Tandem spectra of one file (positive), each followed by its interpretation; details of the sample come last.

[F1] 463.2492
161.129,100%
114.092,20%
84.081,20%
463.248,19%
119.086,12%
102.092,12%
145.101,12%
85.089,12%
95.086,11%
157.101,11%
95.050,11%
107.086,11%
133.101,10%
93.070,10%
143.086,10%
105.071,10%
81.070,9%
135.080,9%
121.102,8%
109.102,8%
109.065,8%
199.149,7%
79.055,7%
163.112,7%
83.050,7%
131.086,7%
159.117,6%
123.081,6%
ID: By mass alone: 161.129 C7H17N2O2+, 114.092 C6H12NO+, 84.081 C5H10N+. Possible markers: 84.081 (lysine or pipecolate immonium). No confident formula. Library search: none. Eluted at 8.4 min.

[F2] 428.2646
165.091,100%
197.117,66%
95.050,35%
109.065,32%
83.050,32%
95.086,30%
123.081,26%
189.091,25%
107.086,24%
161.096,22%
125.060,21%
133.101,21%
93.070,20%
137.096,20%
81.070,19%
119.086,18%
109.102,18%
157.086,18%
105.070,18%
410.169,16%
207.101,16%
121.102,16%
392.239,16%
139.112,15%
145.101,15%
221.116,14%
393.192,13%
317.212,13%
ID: Likely formula C22H37NO7 ([M+H]+, ion C22H38NO7+). Confidence 0.86. Eluted at 8.5 min.

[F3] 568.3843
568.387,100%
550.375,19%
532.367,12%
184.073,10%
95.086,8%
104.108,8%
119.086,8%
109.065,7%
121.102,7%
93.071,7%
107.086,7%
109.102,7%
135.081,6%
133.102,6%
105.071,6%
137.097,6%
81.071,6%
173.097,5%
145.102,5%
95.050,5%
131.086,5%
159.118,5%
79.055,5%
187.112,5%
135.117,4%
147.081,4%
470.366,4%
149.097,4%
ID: Neutral losses: H2O to 550.375. By mass alone: 119.086 C9H11+, 104.108 C5H14NO+, 95.086 C7H11+. Possible markers: 104.108 (choline). No confident formula. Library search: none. Eluted at 8.5 min.

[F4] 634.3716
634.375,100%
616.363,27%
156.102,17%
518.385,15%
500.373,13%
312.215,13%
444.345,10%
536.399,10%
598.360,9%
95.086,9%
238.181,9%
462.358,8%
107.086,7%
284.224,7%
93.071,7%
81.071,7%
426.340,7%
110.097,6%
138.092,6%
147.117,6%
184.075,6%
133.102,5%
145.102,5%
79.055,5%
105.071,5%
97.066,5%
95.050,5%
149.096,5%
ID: Neutral losses: H2O to 616.363. By mass alone: 138.092 C8H12NO+, 110.097 C7H12N+, 95.086 C7H11+. No confident formula. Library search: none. Eluted at 8.5 min.

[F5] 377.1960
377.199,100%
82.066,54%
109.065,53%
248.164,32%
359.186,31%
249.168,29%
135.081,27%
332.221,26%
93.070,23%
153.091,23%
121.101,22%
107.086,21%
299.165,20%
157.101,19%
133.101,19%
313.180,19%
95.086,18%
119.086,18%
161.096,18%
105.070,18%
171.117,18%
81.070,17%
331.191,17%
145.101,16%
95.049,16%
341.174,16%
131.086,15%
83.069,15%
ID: Neutral losses: H2O to 359.186, CH2O2 to 331.191, CH2O2 + H2O to 313.180. Likely formula C21H28O6 ([M+H]+, ion C21H29O6+). Confidence 0.96. Eluted at 8.5 min.

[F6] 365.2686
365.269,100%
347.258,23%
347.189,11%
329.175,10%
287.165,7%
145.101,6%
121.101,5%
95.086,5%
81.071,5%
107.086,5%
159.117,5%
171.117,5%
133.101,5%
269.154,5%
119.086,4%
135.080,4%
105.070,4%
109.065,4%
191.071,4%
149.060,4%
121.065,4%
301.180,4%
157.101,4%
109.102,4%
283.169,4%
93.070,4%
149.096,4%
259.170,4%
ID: Ion formula C22H37O4+; adduct and structure open. Confidence 0.99. Eluted at 8.5 min.

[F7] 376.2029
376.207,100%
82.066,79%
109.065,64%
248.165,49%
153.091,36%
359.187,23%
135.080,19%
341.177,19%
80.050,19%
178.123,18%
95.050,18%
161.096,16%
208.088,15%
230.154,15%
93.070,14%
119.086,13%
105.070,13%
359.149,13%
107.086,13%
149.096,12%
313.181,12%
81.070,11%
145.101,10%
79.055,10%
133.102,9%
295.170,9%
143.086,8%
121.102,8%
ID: By mass alone: 135.080 C9H11O+, 109.065 C7H9O+, 82.066 C5H8N+. No confident formula. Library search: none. Eluted at 8.5 min.

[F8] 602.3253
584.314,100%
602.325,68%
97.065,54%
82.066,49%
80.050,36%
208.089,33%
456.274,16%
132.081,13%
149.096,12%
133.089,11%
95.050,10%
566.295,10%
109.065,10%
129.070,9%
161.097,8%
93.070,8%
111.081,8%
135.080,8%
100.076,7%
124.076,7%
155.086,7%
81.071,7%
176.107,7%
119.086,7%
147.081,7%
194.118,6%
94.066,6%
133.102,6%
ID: By mass alone: 97.065 C6H9O+, 82.066 C5H8N+, 80.050 C5H6N+. No confident formula. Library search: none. Eluted at 8.4 min.

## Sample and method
Source given for the study: environmental samples
Mass spectrometer: Q Exactive
Preparation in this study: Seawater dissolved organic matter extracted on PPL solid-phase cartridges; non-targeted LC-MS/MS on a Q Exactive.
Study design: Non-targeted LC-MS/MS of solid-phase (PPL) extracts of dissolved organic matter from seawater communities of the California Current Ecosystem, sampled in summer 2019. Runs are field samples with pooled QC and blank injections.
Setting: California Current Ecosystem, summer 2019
Extract: PPL solid-phase extraction
Material: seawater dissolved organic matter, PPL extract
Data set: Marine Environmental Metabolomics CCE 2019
